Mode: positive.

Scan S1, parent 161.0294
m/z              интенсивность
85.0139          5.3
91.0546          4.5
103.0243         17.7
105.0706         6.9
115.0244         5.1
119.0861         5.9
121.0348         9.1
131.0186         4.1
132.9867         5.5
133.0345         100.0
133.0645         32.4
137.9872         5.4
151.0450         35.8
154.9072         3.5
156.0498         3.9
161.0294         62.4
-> Neutral losses: CO to 133.0345. Eluted at 1.9 min.

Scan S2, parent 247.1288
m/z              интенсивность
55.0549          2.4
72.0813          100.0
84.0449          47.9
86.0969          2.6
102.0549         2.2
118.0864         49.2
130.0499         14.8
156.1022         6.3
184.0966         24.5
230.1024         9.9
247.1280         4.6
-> Likely gamma-glutamylvaline, CC(C)C(NC(=O)CCC(N)C(=O)O)C(=O)O (C10H18N2O5, [M+H]+). Likely class: Carboxylic acids and derivatives. Confidence 0.71. Eluted at 1.9 min.
Candidates for C10H18N2O5 [M+H]+, with the chance of each: 0.71 gamma-glutamylvaline, CC(C)C(NC(=O)CCC(N)C(=O)O)C(=O)O; 0.04 2-amino-5-[[(1S)-1-carboxybutyl]amino]-5-oxopentanoic acid, CCCC(NC(=O)CCC(N)C(=O)O)C(=O)O; 0.25 something else
Fragment ions: m/z 247.1280 C10H19N2O5+ precursor; m/z 230.1024 C10H16NO5+ (NH3 lost); m/z 184.0966 C9H14NO3+ (CH5NO2 lost); m/z 156.1022 C8H14NO2+ (C2H5NO3 lost); m/z 130.0499 C5H8NO3+ (*C(=O)CCC(N)C(=O)O); m/z 118.0864 C5H12NO2+ (*NC(C(=O)O)C(C)C); m/z 84.0449 C4H6NO+ (C6H13NO4 lost); m/z 72.0813 C4H10N+ valine immonium

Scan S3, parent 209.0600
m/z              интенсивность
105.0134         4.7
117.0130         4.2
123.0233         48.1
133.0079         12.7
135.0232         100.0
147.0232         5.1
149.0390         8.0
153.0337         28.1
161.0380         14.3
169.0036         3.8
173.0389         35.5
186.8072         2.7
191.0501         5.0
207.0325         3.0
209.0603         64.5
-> Tentative formulas, best first: C14H9O2+ (68% of fragment height). Neutral losses: 2 H2O to 173.0389. Eluted at 1.9 min.

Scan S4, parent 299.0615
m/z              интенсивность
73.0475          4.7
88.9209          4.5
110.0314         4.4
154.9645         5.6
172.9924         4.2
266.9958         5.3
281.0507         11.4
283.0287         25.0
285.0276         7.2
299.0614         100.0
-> Reads as metal adduct ion. Confidence 0.52. Eluted at 1.8 min.

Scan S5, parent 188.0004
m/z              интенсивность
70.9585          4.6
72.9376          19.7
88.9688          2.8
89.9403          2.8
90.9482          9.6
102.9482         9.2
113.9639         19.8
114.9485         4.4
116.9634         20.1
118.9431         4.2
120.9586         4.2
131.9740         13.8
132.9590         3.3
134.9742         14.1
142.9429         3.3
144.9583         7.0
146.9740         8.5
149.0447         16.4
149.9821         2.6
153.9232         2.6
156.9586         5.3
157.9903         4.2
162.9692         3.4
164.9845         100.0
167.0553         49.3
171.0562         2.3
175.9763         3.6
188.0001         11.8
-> Reads as inorganic or metal-containing ion. Confidence 0.80. Eluted at 2.0 min.

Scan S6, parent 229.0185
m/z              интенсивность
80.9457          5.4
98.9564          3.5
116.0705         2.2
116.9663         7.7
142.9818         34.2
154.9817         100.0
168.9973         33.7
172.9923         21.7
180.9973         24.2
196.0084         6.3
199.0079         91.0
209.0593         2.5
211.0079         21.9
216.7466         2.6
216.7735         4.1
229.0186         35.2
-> Neutral losses: H2O to 211.0079, CH2O to 199.0079, C2H4O2 to 168.9973. Eluted at 1.9 min.

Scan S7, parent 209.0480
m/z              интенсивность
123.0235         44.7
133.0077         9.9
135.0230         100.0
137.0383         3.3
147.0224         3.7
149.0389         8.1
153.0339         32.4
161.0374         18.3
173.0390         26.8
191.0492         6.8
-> Likely calcium adduct ion: CaC9H13O3+. Confidence 0.57. Eluted at 1.8 min.

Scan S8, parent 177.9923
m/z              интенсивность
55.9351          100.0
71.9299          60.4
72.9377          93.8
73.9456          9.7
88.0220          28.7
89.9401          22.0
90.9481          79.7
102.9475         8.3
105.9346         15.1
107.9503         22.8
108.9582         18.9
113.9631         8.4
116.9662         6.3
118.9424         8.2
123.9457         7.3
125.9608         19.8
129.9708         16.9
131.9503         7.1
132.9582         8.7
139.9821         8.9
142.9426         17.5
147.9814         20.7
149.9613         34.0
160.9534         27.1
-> Reads as inorganic or metal-containing ion. Confidence 0.80. Eluted at 1.9 min.

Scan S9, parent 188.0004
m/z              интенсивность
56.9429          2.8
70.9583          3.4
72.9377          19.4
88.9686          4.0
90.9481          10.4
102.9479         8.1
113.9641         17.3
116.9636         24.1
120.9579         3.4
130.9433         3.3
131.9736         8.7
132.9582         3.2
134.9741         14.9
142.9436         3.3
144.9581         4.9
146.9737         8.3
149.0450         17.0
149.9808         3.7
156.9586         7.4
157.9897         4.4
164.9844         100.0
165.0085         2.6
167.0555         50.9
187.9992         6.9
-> Reads as inorganic or metal-containing ion. Confidence 0.80. Eluted at 1.9 min.

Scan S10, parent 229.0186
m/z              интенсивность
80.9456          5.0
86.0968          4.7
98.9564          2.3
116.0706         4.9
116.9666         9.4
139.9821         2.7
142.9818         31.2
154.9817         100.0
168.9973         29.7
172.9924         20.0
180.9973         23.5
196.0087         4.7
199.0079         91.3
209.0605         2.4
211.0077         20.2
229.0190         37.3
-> Neutral losses: H2O to 211.0077, CH2O to 199.0079, C2H4O2 to 168.9973. Eluted at 1.8 min.

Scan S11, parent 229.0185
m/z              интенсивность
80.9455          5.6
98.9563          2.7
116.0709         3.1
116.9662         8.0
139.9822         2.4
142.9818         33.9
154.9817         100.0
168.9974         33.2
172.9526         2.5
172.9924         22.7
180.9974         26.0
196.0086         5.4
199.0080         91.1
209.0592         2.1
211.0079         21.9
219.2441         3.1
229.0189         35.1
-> Neutral losses: H2O to 211.0079, CH2O to 199.0080, C2H4O2 to 168.9974. Eluted at 1.9 min.

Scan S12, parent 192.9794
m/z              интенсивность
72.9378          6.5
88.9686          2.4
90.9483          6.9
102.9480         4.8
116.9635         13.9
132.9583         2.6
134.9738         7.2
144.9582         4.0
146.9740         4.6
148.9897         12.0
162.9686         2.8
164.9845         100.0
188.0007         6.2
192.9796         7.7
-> Reads as inorganic or metal-containing ion. Confidence 0.80. Eluted at 2.0 min.

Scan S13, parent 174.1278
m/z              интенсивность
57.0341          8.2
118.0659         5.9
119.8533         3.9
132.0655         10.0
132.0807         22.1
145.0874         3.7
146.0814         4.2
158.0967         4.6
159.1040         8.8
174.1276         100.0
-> Likely 2,2,4-Trimethyl-1,2-dihydroquinoline, CC1=CC(C)(C)Nc2ccccc21 (C12H15N, [M+H]+). Confidence 0.82. Eluted at 1.9 min.
Candidates for C12H15N [M+H]+, with the chance of each: 0.82 2,2,4-Trimethyl-1,2-dihydroquinoline, CC1=CC(C)(C)Nc2ccccc21; 0.18 something else
Fragment ions: m/z 174.1276 C12H16N+ precursor; m/z 159.1040 C11H13N+•; m/z 158.0967 C11H12N+ (CH4 lost); m/z 132.0807 C9H10N+ (C3H6 lost); m/z 118.0659 C8H8N+ (C4H8 lost)

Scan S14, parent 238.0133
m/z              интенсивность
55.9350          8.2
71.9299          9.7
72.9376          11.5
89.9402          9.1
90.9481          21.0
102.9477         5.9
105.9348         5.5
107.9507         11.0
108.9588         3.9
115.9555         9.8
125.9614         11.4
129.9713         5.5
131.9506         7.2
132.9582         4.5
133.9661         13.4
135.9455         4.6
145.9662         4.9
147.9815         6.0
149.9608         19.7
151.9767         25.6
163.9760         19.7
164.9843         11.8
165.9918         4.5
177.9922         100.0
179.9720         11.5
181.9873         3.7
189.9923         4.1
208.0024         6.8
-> Reads as inorganic or metal-containing ion. Confidence 0.80. Eluted at 1.9 min.

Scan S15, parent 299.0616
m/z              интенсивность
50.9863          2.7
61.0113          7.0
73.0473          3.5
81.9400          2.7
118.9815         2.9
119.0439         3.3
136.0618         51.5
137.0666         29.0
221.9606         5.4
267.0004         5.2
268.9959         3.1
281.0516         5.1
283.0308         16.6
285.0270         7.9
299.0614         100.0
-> Reads as metal adduct ion. This scan alone may not settle the call. Confidence 0.73. Eluted at 2.0 min.

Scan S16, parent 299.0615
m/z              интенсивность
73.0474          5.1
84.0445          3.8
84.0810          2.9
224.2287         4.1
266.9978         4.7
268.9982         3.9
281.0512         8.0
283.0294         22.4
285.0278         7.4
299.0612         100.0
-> Reads as metal adduct ion. Confidence 0.52. Eluted at 1.9 min.

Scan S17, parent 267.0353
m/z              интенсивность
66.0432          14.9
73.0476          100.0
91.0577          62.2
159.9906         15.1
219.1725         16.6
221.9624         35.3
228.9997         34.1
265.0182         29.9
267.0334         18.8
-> Reads as siloxane background ion. This scan alone may not settle the call. Confidence 0.93. Eluted at 1.8 min.

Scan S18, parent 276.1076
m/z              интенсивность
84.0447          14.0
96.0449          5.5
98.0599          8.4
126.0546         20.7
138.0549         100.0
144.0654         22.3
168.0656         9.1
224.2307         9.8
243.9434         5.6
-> Likely N-Acetylmuramic Acid, CC(=O)NC1C(O)OC(CO)C(O)C1OC(C)C(=O)O (C11H19NO8, [M+H-H2O]+). Likely class: Organooxygen compounds. Confidence 0.76. Eluted at 1.9 min.
Candidates, with the chance of each: 0.76 N-Acetylmuramic Acid, CC(=O)NC1C(O)OC(CO)C(O)C1OC(C)C(=O)O as [M+H-H2O]+; 0.13 CC(O)=NC1C2OCC(O2)C(O)C1OC(C)C(=O)O as [M+H]+; 0.11 something else
Fragment ions: m/z 168.0656 C8H10NO3+ (C3H8O4 lost); m/z 144.0654 C6H10NO3+ (C5H8O4 lost); m/z 138.0549 C7H8NO2+ (C4H10O5 lost); m/z 126.0546 C6H8NO2+ (C5H10O5 lost); m/z 98.0599 C5H8NO+ (C6H10O6 lost); m/z 96.0449 C5H6NO+ (C6H12O6 lost); m/z 84.0447 C4H6NO+ (C7H12O6 lost)

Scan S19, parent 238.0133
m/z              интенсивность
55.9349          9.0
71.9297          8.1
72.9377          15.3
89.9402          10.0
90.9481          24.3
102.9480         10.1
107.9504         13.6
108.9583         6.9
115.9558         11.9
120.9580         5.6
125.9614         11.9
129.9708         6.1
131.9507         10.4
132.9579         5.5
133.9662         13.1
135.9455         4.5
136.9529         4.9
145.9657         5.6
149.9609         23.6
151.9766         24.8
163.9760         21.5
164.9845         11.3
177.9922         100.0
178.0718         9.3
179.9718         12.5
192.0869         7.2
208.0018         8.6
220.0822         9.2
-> Reads as inorganic or metal-containing ion. Confidence 0.80. Eluted at 1.8 min.

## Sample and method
Species: Synechococcus elongatus
Instrument: Q Exactive HF
Preparation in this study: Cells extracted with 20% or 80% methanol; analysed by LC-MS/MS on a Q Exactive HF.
Genotype: wild type
Extract: 80% methanol
Strain: PCC 7942
Project: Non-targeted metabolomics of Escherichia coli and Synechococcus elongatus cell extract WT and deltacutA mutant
Tags: CutA, PII-like
Repository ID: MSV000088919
